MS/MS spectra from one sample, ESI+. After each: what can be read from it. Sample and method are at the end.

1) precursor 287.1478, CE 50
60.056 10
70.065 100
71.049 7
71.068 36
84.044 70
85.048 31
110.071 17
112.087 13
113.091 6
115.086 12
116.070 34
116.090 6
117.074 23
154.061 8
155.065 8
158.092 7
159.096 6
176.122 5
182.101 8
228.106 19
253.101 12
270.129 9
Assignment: Low-mass fragments fit 158.092 C6H12N3O2+, 154.061 C6H8N3O2+, 116.070 C5H10NO2+, 115.086 C5H11N2O+, 112.087 C5H10N3+, 110.071 C5H8N3+, 84.044 C4H6NO+, 71.049 C4H7O+, 70.065 C4H8N+. Often a marker: 110.071 (histidine immonium), 84.044 (glutamate or glutamine fragment), 70.065 (proline immonium); isomers are possible. The spectrum may be mixed. Observed at 9.9 min.

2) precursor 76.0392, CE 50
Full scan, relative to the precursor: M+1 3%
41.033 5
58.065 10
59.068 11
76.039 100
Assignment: Tentative composition C2H6NO2+. Observed at 9.9 min.

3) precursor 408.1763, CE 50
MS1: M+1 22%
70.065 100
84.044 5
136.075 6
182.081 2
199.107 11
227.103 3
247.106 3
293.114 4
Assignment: Likely Pro-Glu-Tyr, O=C(O)CCC(NC(=O)C1CCCN1)C(=O)NC(Cc1ccc(O)cc1)C(=O)O or a close isomer (C19H25N3O7, [M+H]+). Observed at 9.9 min.
Candidates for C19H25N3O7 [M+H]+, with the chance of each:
- Pro-Glu-Tyr, O=C(O)CCC(NC(=O)C1CCCN1)C(=O)NC(Cc1ccc(O)cc1)C(=O)O 0.74
- other 0.26
Peak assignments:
- 70.065 = C4H8N+
- 84.044 = C4H6NO+
- 136.075 = C8H10NO+
- 199.107 = C9H15N2O3+
- 293.114 = C14H17N2O5+

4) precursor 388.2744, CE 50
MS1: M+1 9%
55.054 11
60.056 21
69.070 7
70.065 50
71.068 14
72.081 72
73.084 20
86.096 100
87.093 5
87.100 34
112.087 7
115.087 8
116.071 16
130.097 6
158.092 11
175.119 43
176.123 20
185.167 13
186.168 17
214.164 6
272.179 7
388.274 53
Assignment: [M+H]+ of C17H34N6O4; a weak lead is VIR, CCC(C)C(NC(=O)C(N)C(C)C)C(=O)NC(CCCN=C(N)N)C(=O)O or something close to it. Likely class: Polypeptides. The selected precursor is its M+1 isotope peak. Observed at 9.9 min.

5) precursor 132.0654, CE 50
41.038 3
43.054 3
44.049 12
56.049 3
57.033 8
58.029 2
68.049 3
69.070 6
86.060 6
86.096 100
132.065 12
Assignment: Composition C5H10NO3+; not identified further. Some main peaks are unassigned, so the spectrum may be mixed. The spectrum may be mixed. Observed at 9.9 min.

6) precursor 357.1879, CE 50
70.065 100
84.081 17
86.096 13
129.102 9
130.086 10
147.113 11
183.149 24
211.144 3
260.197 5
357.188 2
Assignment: Tentative composition C14H25N6O5+. The spectrum may be mixed. Observed at 9.9 min.
Candidates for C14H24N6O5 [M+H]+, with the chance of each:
- PyroGlu-Ala-Arg, CC(NC(=O)C1CCC(=O)N1)C(=O)NC(CCCN=C(N)N)C(=O)O 0.25
- other 0.75
Peak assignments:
- 70.065 = C4H8N+
- 84.081 = C5H10N+
- 86.096 = C5H12N+
- 129.102 = C6H13N2O+
- 130.086 = C6H12NO2+
- 147.113 = C6H15N2O2+
- 183.149 = C10H19N2O+
- 357.188 = C14H25N6O5+ precursor

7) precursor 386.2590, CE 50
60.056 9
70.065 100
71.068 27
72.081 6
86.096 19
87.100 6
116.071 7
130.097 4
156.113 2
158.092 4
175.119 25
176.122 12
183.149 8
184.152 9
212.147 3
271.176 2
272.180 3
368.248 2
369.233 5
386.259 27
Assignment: C17H33N6O4+; most likely C17H32N6O4 as [M+H]+. No structure assigned. Likely class: Polypeptides. The selected precursor is its M+1 isotope peak. Observed at 9.8 min.

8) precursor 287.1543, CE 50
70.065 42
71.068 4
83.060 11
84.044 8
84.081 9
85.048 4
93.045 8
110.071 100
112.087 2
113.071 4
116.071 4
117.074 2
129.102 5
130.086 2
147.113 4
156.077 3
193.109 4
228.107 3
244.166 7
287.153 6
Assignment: C11H20N5O4+; most likely C11H19N5O4 as [M+H]+. No structure assigned. Likely class: Carboxylic acids and derivatives. The selected precursor is its M+1 isotope peak. The spectrum may be mixed. Observed at 9.8 min.

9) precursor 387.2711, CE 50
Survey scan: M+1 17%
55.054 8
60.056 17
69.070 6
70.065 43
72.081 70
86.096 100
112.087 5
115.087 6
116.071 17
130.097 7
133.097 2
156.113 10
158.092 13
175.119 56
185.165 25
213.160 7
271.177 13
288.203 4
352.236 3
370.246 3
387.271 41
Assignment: [M+H]+ of C17H34N6O4; a weak lead is VIR, CCC(C)C(NC(=O)C(N)C(C)C)C(=O)NC(CCCN=C(N)N)C(=O)O or something close to it. Likely class: Polypeptides. Observed at 9.8 min.
Candidates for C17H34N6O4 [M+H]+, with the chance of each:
- VIR, CCC(C)C(NC(=O)C(N)C(C)C)C(=O)NC(CCCN=C(N)N)C(=O)O 0.18
- valylleucylarginine, CC(C)CC(NC(=O)C(N)C(C)C)C(=O)NC(CCCN=C(N)N)C(=O)O 0.10
- other 0.72
Peak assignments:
- 55.054 = C4H7+
- 69.070 = C5H9+
- 70.065 = C4H8N+
- 72.081 = C4H10N+
- 86.096 = C5H12N+
- 112.087 = C5H10N3+
- 115.087 = C5H11N2O+
- 116.071 = C5H10NO2+
- 130.097 = C5H12N3O+
- 156.113 = C7H14N3O+
- 158.092 = C6H12N3O2+
- 175.119 = C6H15N4O2+
- 185.165 = C10H21N2O+
- 213.160 = C11H21N2O2+
- 271.177 = C12H23N4O3+
- 387.271 = C17H35N6O4+ precursor

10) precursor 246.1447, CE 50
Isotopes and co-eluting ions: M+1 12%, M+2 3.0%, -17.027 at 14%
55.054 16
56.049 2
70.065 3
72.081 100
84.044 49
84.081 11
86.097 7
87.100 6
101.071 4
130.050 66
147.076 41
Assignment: [M+H]+ of C10H19N3O4; a weak lead is H-Val-Gln-OH, CC(C)C(N)C(=O)NC(CCC(N)=O)C(=O)O or something close to it. Likely class: Carboxylic acids and derivatives. Observed at 9.8 min.
Candidates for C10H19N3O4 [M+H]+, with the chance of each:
- H-Val-Gln-OH, CC(C)C(N)C(=O)NC(CCC(N)=O)C(=O)O 0.62
- other 0.38
Peak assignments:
- 55.054 = C4H7+
- 72.081 = C4H10N+
- 84.044 = C4H6NO+
- 84.081 = C5H10N+
- 86.097 = C5H12N+
- 101.071 = C4H9N2O+
- 130.050 = C5H8NO3+
- 147.076 = C5H11N2O3+ (C5H9NO lost)

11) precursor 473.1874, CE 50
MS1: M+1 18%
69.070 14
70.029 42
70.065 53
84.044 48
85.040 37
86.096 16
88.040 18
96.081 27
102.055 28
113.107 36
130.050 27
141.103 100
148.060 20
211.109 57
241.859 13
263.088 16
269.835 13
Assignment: Low-mass fragments fit 141.103 C7H13N2O+, 130.050 C5H8NO3+, 113.107 C6H13N2+, 102.055 C4H8NO2+, 96.081 C6H10N+, 88.040 C3H6NO2+, 86.096 C5H12N+, 85.040 C3H5N2O+, 84.044 C4H6NO+, 70.065 C4H8N+, 70.029 C3H4NO+. Often a marker: 86.096 (leucine or isoleucine immonium), 84.044 (glutamate or glutamine fragment), 70.065 (proline immonium); isomers are possible. Tentative formulas, best first: C16H31N6NaO7P+ (88% of fragment height). Observed at 9.9 min.

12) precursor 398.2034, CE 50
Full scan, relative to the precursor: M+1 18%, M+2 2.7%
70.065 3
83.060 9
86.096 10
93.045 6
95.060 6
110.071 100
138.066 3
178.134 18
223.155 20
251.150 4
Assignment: [M+H]+ of C17H27N5O6; a weak lead is CCC(C)C(NC(=O)C(N)Cc1cnc[nH]1)C(=O)NC(CCC(=O)O)C(=O)O or something close to it. Likely class: Polypeptides. Observed at 9.8 min.
Candidates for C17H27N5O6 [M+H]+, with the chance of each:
- CCC(C)C(NC(=O)C(N)Cc1cnc[nH]1)C(=O)NC(CCC(=O)O)C(=O)O 0.40
- CC(C)CC(NC(=O)C(N)Cc1cnc[nH]1)C(=O)NC(CCC(=O)O)C(=O)O 0.08
- other 0.52
Peak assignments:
- 83.060 = C4H7N2+
- 86.096 = C5H12N+
- 93.045 = C5H5N2+
- 95.060 = C5H7N2+
- 110.071 = C5H8N3+
- 178.134 = C10H16N3+
- 223.155 = C11H19N4O+

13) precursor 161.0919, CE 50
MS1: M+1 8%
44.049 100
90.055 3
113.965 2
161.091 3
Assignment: C6H13N2O3+; most likely C6H12N2O3 as [M+H]+. No structure assigned. Likely class: Carboxylic acids and derivatives. A better scan would help confirm this. Observed at 9.9 min.
Candidates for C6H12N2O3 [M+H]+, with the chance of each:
- Daminozide, CN(C)NC(=O)CCC(=O)O 0.31
- other 0.69
Peak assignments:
- 44.049 = C2H6N+
- 161.091 = C6H13N2O3+ precursor

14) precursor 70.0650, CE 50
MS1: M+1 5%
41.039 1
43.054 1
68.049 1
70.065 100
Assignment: Composition C4H8N+; not identified further. Observed at 9.8 min.
Peak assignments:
- 41.039 = C3H5+ (CH3N lost)
- 43.054 = C3H7+ (HCN lost)
- 70.065 = C4H8N+ precursor

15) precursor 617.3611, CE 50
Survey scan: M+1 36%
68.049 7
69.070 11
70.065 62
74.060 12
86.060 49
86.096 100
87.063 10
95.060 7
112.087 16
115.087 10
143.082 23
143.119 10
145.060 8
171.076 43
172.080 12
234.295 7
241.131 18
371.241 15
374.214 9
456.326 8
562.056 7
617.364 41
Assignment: C26H49N8O9+; most likely C26H48N8O9 as [M+H]+. No structure assigned. Observed at 9.9 min.
Peak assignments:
- 68.049 = C4H6N+
- 69.070 = C5H9+
- 70.065 = C4H8N+
- 74.060 = C3H8NO+
- 86.060 = C4H8NO+
- 86.096 = C5H12N+
- 95.060 = C5H7N2+
- 112.087 = C5H10N3+
- 115.087 = C5H11N2O+
- 143.082 = C6H11N2O2+
- 143.119 = C7H15N2O+
- 145.060 = C5H9N2O3+
- 171.076 = C7H11N2O3+
- 241.131 = C12H19NO4+•
- 371.241 = C18H33N3O5+•
- 617.364 = C26H49N8O9+ precursor

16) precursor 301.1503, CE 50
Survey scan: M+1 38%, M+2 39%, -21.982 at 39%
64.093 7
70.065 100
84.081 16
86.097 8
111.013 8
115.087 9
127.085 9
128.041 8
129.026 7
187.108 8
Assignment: Low-mass fragments fit 115.087 C5H11N2O+, 86.097 C5H12N+, 84.081 C5H10N+, 70.065 C4H8N+. Often a marker: 84.081 (lysine or pipecolate immonium), 70.065 (proline immonium); isomers are possible. Observed at 9.8 min.

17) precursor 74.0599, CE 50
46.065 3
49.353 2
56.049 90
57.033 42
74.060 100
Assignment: C3H8NO+; most likely C3H7NO as [M+H]+. No structure assigned. Observed at 9.9 min.
Candidates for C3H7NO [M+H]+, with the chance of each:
- Aminoacetone, CC(=O)CN 0.39
- Propanamide, CCC(N)=O 0.09
- 2-aminoprop-2-en-1-ol, C=C(N)CO 0.03
- other 0.49
Peak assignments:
- 56.049 = C3H6N+ (H2O lost)
- 57.033 = C3H5O+ (NH3 lost)
- 74.060 = C3H8NO+ precursor

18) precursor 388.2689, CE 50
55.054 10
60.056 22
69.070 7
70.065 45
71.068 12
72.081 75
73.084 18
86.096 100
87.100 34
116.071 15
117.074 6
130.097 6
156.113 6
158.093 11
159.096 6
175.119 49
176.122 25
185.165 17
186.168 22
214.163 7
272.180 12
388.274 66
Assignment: Low-mass fragments fit 158.093 C6H12N3O2+, 156.113 C7H14N3O+, 130.097 C5H12N3O+, 116.071 C5H10NO2+, 86.096 C5H12N+, 72.081 C4H10N+, 70.065 C4H8N+, 69.070 C5H9+, 55.054 C4H7+. Often a marker: 86.096 (leucine or isoleucine immonium), 70.065 (proline immonium); isomers are possible. The spectrum may be mixed. Observed at 9.8 min.

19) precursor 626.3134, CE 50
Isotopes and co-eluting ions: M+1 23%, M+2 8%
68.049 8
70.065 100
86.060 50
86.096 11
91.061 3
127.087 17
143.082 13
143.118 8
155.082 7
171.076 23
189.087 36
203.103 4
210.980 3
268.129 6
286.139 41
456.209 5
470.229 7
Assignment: C27H44N7O10+; most likely C27H43N7O10 as [M+H]+. No structure assigned. Likely class: Polypeptides. Observed at 9.9 min.
Peak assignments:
- 68.049 = C4H6N+
- 70.065 = C4H8N+
- 86.060 = C4H8NO+
- 86.096 = C5H12N+
- 127.087 = C6H11N2O+
- 143.082 = C6H11N2O2+
- 143.118 = C7H15N2O+
- 155.082 = C7H11N2O2+
- 171.076 = C7H11N2O3+
- 189.087 = C7H13N2O4+
- 203.103 = C8H15N2O4+
- 286.139 = C12H20N3O5+
- 456.209 = C19H30N5O8+
- 470.229 = C25H32N3O6+

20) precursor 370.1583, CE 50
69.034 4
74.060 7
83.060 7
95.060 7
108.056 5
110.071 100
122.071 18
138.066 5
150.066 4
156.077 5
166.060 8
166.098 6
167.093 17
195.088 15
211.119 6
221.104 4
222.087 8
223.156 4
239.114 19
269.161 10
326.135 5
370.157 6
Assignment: Tentative composition C14H25N3NaO7+. The spectrum may be mixed. Observed at 9.9 min.
Candidates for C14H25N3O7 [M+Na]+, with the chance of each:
- Val-Thr-Glu, CC(C)C(N)C(=O)NC(C(=O)NC(CCC(=O)O)C(=O)O)C(C)O 0.18
- other 0.82
Peak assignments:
- 74.060 = C3H8NO+
- 83.060 = C4H7N2+
- 95.060 = C5H7N2+
- 108.056 = C5H6N3+
- 110.071 = C5H8N3+
- 122.071 = C6H8N3+
- 138.066 = C6H8N3O+
- 156.077 = C6H10N3O2+
- 166.060 = C7H8N3O2+
- 166.098 = C8H12N3O+
- 370.157 = C14H25N3NaO7+ precursor

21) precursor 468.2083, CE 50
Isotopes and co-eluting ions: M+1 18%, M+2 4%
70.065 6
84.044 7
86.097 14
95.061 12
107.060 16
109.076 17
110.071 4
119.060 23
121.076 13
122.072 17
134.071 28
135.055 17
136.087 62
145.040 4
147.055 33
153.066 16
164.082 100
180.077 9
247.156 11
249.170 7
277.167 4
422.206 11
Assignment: Tentative formulas, best first: C20H30N5O8+ (87% of fragment height). Top candidate: [M+H]+ of C20H29N5O8. Assuming C20H30N5O8+: assigned ions: 249.170 C13H21N4O+, 247.156 C13H19N4O+, 180.077 C8H10N3O2+, 164.082 C8H10N3O+, 153.066 C7H9N2O2+, 147.055 C8H7N2O+, 145.040 C8H5N2O+, 136.087 C7H10N3+, 135.055 C7H7N2O+, 134.071 C7H8N3+, 122.072 C6H8N3+, 121.076 C7H9N2+, 119.060 C7H7N2+, 110.071 C5H8N3+, 109.076 C6H9N2+, 107.060 C6H7N2+, 95.061 C5H7N2+, 86.097 C5H12N+, 84.044 C4H6NO+, 70.065 C4H8N+. Observed at 9.9 min.

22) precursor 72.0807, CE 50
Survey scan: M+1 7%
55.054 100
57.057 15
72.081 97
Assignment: Composition C4H10N+; not identified further. May be an in-source fragment. Observed at 9.8 min.
Peak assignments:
- 55.054 = C4H7+ (NH3 lost)
- 72.081 = C4H10N+ precursor

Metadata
Instrument: Thermo Orbitrap Exploris 240
This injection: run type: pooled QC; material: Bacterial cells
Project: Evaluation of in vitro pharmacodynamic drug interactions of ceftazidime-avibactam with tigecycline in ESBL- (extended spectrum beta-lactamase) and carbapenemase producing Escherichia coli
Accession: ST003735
